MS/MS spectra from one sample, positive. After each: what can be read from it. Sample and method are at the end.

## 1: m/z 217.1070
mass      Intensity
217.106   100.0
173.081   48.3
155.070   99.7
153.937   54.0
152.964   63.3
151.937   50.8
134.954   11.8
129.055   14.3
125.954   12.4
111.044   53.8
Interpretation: [M+H]+ of C10H16O5; best candidate, uncertain: Lactone G (AA-DEG), O=C1CCCCC(=O)OCCOCCO1. Retention 6.4 min.
Ranked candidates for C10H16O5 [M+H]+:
- Lactone G (AA-DEG), O=C1CCCCC(=O)OCCOCCO1: 62%
- none of these: 38%
Peaks:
- m/z 217.106 C10H17O5+ (precursor)
- m/z 173.081 C8H13O4+ (C2H4O lost)
- m/z 155.070 C8H11O3+ (C2H6O2 lost)
- m/z 129.055 C6H9O3+ (C4H8O2 lost)
- m/z 111.044 C6H7O2+

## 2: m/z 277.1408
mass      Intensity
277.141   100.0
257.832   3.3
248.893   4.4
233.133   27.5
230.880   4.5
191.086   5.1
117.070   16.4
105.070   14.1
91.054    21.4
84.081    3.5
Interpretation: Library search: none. Formula: undetermined. Retention 4.8 min.

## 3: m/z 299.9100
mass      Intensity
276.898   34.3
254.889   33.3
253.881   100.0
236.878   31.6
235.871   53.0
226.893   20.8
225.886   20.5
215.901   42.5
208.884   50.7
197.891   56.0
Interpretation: Likely inorganic or metal-containing ion. Retention 12.0 min.

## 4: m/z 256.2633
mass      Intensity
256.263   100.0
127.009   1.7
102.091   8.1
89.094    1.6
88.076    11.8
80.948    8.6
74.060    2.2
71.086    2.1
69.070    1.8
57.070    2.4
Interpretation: [M+H]+ of C16H33NO; probably Palmitamide, CCCCCCCCCCCCCCCC(N)=O or a near isomer. Likely class: Fatty Acyls. Retention 7.6 min.
Ranked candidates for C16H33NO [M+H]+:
- Palmitamide, CCCCCCCCCCCCCCCC(N)=O: 85%
- none of these: 15%
Peaks:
- m/z 256.263 C16H34NO+ (precursor)
- m/z 102.091 C5H12NO+
- m/z 88.076 C4H10NO+
- m/z 74.060 C3H8NO+
- m/z 71.086 C5H11+
- m/z 69.070 C5H9+
- m/z 57.070 C4H9+

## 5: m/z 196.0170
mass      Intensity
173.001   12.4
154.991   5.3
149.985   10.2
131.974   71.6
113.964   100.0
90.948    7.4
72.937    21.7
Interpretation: Likely inorganic or metal-containing ion. Retention 12.3 min.

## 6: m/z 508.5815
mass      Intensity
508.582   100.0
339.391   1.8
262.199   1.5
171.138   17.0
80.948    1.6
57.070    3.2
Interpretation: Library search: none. Formula: undetermined. Retention 7.8 min.

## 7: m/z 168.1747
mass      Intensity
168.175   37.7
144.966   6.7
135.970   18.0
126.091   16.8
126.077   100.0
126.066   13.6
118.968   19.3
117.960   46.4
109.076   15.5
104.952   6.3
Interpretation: Tentative composition C11H22N+. Some main peaks are unassigned, so the spectrum may be mixed. Retention 11.8 min.

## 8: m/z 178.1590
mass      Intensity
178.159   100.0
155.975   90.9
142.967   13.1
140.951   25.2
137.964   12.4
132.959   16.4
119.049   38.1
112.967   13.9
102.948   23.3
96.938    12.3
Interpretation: Tentative composition C12H20N+. The call may need more than this one scan. Some main peaks are unassigned, so the spectrum may be mixed. Retention 6.1 min.

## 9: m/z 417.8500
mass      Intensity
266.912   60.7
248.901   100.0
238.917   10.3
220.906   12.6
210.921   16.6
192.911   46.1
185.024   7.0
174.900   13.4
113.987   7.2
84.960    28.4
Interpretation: Likely inorganic or metal-containing ion. Retention 12.0 min.

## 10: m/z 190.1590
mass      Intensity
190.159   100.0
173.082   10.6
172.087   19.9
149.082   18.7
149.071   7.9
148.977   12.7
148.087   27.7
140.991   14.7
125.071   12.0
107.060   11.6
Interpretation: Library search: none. Formula: undetermined. Retention 11.8 min.

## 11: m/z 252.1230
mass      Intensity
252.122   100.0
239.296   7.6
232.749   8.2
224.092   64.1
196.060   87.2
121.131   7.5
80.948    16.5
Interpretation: [M+H]+ of C13H17NO4, probably CCOC(=O)c1cc(C(=O)OCC)c(C)nc1C. Retention 5.1 min.
Ranked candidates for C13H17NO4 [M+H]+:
- CCOC(=O)c1cc(C(=O)OCC)c(C)nc1C: 73%
- none of these: 27%
Peaks:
- m/z 252.122 C13H18NO4+ (precursor)
- m/z 224.092 C11H14NO4+ (C2H4 lost)
- m/z 196.060 C9H10NO4+ (C4H8 lost)

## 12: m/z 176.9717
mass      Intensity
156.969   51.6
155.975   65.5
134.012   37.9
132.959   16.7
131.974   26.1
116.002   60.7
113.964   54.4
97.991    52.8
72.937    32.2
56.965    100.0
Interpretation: Likely inorganic or metal-containing ion. Retention 6.1 min.

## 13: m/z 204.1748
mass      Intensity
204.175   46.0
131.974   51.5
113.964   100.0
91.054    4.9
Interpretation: Tentative composition C14H22N+. Some main peaks are unassigned, so the spectrum may be mixed. Retention 9.4 min.

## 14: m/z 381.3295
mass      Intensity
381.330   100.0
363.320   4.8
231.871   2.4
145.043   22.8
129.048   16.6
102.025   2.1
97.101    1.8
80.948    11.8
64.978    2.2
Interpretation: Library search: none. Formula: undetermined. Precursor loses H2O to 363.320. Retention 8.3 min.

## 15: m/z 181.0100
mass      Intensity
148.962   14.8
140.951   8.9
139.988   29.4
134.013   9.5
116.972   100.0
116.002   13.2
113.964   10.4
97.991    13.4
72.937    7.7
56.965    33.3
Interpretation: Likely inorganic or metal-containing ion. Retention 6.1 min.

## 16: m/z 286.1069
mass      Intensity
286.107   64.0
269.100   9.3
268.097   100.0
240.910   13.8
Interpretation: [M+H]+ of C16H15NO4, probably Coumarin 343, O=C(O)c1cc2cc3c4c(c2oc1=O)CCCN4CCC3. Likely class: Coumarins and derivatives. Retention 4.9 min.
Ranked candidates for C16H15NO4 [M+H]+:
- Coumarin 343, O=C(O)c1cc2cc3c4c(c2oc1=O)CCCN4CCC3: 76%
- none of these: 24%
Peaks:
- m/z 286.107 C16H16NO4+ (precursor)
- m/z 268.097 C16H14NO3+ (H2O lost)

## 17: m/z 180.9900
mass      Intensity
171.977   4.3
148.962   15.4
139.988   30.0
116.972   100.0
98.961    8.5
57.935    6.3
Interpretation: Likely inorganic or metal-containing ion. Retention 8.8 min.

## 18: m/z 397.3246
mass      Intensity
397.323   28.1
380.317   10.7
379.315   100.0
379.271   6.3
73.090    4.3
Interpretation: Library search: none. Formula candidates: C23H45N2OS+ (50% of fragment height). Precursor loses H2O to 379.315. Retention 6.3 min.

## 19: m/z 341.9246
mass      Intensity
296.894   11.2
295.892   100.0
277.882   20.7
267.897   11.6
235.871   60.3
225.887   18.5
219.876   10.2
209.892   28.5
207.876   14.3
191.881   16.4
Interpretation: Likely inorganic or metal-containing ion. Retention 11.8 min.

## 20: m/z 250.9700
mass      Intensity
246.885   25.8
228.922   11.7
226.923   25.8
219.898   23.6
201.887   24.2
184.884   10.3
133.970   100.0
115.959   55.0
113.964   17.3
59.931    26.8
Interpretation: Likely inorganic or metal-containing ion. Retention 11.9 min.

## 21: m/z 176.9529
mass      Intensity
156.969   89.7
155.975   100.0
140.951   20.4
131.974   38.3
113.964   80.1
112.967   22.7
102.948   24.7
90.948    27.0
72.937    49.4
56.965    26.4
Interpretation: Likely inorganic or metal-containing ion. Retention 8.0 min.

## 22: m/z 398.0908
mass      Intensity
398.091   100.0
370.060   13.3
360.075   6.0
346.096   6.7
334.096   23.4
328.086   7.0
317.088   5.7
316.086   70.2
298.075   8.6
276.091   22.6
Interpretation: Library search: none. Formula candidates: C17H20NO8S+ (85% of fragment height). Precursor loses C2H4 to 370.060. Retention 5.3 min.

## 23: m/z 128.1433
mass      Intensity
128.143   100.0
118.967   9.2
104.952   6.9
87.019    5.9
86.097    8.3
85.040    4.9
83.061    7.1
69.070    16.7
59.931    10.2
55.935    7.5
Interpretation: Ion C8H18N+, likely [M+H]+ of C8H17N; structure open. Retention 11.8 min.

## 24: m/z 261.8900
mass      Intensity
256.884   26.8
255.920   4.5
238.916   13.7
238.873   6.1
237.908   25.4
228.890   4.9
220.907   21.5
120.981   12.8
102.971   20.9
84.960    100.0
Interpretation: Likely inorganic or metal-containing ion. Retention 12.0 min.

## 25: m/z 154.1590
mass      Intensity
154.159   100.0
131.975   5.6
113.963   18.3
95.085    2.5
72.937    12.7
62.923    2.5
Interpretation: Tentative composition C10H20N+. Retention 9.5 min.

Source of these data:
MS platform: Q Exactive
Study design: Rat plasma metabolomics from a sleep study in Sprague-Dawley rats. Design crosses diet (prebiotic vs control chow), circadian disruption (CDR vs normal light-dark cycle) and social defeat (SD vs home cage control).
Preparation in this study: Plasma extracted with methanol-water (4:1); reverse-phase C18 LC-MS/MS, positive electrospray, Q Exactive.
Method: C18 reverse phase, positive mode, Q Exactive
Run type: standard
Material: six sulfonamide standard mix
Study: ONR Primary - Rat - plasma
